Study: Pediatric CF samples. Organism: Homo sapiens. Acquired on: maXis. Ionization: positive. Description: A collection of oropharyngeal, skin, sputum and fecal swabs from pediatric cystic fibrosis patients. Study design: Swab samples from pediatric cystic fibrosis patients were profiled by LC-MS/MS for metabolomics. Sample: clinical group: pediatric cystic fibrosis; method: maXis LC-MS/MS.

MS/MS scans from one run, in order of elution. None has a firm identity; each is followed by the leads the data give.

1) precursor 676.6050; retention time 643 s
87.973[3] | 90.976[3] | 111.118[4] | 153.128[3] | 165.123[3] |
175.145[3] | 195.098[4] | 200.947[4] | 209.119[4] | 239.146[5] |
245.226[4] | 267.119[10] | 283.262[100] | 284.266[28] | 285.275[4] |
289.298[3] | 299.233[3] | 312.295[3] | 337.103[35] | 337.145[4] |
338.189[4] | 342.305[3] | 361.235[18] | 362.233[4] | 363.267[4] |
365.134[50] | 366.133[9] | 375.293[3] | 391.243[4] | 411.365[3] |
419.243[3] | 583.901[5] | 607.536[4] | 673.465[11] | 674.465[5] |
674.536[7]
Tentatively CCCCCCCCCCCCCCCC(=O)OCCOCCOCCOCCOCCOCCCCCCCCCCCCC or a related isomer (C39H78O7, [M+NH4]+).

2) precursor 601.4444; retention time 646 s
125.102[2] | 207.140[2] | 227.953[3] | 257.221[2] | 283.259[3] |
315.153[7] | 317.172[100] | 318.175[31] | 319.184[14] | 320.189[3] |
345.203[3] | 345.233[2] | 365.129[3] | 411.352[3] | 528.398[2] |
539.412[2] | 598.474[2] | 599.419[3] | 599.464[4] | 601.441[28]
Best ion formula, uncertain: C37H61O6+. A better scan would help confirm this. Some main peaks are unassigned, so the spectrum may be mixed.

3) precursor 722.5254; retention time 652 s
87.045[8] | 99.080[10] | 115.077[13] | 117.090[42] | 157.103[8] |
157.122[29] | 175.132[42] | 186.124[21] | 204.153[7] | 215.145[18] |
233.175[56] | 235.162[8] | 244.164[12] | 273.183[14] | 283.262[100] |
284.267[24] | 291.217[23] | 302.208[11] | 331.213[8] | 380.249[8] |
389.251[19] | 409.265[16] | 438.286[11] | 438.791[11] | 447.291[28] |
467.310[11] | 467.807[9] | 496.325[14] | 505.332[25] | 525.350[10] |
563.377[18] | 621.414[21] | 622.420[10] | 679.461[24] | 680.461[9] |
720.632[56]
By mass alone: 157.122 C9H17O2+, 99.080 C6H11O+.

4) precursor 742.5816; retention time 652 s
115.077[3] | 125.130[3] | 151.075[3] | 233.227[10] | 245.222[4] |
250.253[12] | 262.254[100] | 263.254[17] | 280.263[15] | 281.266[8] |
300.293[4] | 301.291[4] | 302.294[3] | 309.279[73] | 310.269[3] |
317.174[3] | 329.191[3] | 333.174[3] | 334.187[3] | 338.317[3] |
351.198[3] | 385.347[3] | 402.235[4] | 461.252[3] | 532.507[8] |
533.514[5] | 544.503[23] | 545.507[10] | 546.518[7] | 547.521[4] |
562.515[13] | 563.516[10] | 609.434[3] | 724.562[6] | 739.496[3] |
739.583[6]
Composition C42H80NO9+; not identified further. Likely class: Sphingolipids.
Assigned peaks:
233.227 C17H29+
250.253 C17H32N+
280.263 C18H34NO+
309.279 C20H37O2+
532.507 C35H66NO2+
562.515 C36H68NO3+
563.516 C40H67O+

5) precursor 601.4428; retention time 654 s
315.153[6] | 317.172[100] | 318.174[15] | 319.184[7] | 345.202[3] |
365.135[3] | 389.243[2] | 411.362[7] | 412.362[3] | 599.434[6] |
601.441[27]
Best ion formula, uncertain: C37H61O6+. A better scan would help confirm this.

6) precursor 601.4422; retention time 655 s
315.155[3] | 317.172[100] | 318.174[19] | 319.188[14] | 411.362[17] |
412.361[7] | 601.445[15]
Best ion formula, uncertain: C37H61O6+. A better scan would help confirm this.

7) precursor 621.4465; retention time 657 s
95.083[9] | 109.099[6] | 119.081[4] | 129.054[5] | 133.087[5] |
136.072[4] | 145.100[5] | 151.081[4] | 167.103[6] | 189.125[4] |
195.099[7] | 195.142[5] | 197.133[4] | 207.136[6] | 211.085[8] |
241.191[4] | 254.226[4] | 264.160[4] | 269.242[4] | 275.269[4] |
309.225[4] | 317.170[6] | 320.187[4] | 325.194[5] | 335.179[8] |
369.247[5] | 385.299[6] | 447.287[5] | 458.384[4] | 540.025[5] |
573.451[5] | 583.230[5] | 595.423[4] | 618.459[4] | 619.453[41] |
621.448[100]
Best ion formula, uncertain: C38H62NaO5+. Another ion of the same compound would help confirm this.

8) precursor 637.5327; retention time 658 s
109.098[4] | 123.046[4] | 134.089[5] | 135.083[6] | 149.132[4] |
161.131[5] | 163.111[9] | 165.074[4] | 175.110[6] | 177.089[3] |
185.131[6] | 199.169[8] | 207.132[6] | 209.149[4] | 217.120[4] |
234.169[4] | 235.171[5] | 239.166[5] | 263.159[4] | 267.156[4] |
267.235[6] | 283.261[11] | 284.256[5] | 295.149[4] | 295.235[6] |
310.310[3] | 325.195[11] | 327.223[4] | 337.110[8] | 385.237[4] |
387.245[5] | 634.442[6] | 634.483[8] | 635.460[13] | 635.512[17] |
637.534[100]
Best ion formula, uncertain: C37H74NaO6+. Another ion of the same compound would help confirm this.

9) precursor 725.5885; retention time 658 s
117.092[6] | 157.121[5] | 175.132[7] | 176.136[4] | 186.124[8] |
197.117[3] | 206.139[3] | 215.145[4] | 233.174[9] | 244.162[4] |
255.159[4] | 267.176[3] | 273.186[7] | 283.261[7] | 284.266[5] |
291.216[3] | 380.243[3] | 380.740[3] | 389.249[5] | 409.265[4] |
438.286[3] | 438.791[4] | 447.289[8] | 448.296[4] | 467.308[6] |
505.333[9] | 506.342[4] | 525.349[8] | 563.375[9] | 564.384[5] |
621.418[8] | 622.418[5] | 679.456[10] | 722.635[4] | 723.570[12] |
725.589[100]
Best ion formula, uncertain: C41H82NaO8+. Another ion of the same compound would help confirm this.

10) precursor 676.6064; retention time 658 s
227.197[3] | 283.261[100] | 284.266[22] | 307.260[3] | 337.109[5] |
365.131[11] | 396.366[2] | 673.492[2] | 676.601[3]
[M+NH4]+ of C39H78O7; probably CCCCCCCCCCCCCCCC(=O)OCCOCCOCCOCCOCCOCCCCCCCCCCCCC or a near isomer.
Assigned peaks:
283.261 C18H35O2+
676.601 precursor
Structure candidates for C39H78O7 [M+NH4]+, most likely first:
CCCCCCCCCCCCCCCC(=O)OCCOCCOCCOCCOCCOCCCCCCCCCCCCC, p=0.70
none of these, p=0.30

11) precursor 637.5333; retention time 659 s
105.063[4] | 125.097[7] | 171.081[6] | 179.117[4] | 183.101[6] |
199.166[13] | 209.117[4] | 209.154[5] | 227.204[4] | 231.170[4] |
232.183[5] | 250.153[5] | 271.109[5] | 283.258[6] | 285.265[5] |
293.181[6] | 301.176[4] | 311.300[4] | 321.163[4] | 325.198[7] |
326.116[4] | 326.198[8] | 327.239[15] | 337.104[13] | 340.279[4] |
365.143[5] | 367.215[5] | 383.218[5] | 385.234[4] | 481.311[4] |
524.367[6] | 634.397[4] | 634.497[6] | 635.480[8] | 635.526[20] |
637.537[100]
Best ion formula, uncertain: C37H74NaO6+. Another ion of the same compound would help confirm this.

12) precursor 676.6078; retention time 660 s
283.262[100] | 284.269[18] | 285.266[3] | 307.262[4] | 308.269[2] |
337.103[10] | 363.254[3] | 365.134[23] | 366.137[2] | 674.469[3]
[M+NH4]+ of C39H78O7; probably CCCCCCCCCCCCCCCC(=O)OCCOCCOCCOCCOCCOCCCCCCCCCCCCC or a near isomer.
Assigned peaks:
283.262 C18H35O2+
Structure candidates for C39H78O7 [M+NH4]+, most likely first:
CCCCCCCCCCCCCCCC(=O)OCCOCCOCCOCCOCCOCCCCCCCCCCCCC, p=0.71
none of these, p=0.29

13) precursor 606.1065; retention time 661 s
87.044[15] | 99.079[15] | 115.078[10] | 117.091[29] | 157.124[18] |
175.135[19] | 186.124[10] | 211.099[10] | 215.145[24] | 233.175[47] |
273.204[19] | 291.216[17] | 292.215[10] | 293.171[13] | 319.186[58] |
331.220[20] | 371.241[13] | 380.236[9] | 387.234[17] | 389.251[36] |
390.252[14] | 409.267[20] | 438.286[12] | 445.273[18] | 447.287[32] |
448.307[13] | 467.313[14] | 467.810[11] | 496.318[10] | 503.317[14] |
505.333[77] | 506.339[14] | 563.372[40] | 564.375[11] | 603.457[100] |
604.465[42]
By mass alone: 117.091 C6H13O2+, 87.044 C4H7O2+.

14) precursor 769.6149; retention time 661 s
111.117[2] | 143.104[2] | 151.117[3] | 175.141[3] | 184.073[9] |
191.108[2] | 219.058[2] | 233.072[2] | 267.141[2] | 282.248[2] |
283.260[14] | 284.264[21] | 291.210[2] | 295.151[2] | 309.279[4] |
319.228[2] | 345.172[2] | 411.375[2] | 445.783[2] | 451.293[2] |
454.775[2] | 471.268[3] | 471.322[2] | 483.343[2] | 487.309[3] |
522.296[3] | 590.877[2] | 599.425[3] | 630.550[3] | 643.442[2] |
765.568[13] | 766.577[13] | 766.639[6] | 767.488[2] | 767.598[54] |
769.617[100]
Best ion formula, uncertain: C43H86NaO9+. Another ion of the same compound would help confirm this.

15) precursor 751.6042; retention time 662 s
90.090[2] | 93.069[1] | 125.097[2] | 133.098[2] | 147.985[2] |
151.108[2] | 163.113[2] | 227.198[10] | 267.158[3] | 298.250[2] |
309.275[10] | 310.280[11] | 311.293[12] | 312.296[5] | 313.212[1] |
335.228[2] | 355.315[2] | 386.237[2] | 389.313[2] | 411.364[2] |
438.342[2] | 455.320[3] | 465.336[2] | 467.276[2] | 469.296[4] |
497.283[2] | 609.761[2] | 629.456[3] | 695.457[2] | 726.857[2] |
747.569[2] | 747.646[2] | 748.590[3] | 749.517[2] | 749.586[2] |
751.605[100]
By mass alone: 125.097 C8H13O+, 93.069 C7H9+.

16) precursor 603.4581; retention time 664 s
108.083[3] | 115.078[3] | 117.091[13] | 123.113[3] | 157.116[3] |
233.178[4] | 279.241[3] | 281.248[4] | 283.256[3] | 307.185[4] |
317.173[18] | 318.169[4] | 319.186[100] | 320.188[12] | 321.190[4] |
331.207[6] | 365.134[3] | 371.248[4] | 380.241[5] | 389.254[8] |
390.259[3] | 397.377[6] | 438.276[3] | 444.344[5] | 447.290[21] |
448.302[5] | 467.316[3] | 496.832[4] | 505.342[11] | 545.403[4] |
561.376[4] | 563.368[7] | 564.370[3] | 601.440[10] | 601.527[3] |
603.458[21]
Best ion formula, uncertain: C35H64NaO6+.
Assigned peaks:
117.091 C6H13O2+
319.186 C17H28NaO4+
331.207 C15H32NaO6+
603.458 precursor
Structure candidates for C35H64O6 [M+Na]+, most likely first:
Giganin, CCCCCCCCCCCCCCC(O)C(O)CCC=CCCC(O)CCCCCC(O)CC1=CC(C)OC1=O, p=0.10
Murisolin, CCCCCCCCCCCCC(O)C1CCC(C(O)CCCCCCCCCCC(O)CC2=CC(C)OC2=O)O1, p=0.05
CCCCCCCCCCCCCCC(O)C1CC(O)C(CCCCCCCCCC(O)CC2=CC(C)OC2=O)O1, p=0.04
Corossoline, CCCCCCCCCCCCC(O)C1CCC(C(O)CCCCC(O)CCCCCCCC2=CC(C)OC2=O)O1, p=0.04
Longifolicin, CCCCCCCCCCCCCCC(O)C1CCC(C(O)CCC(O)CCCCCCCC2=CC(C)OC2=O)O1, p=0.03
none of these, p=0.74
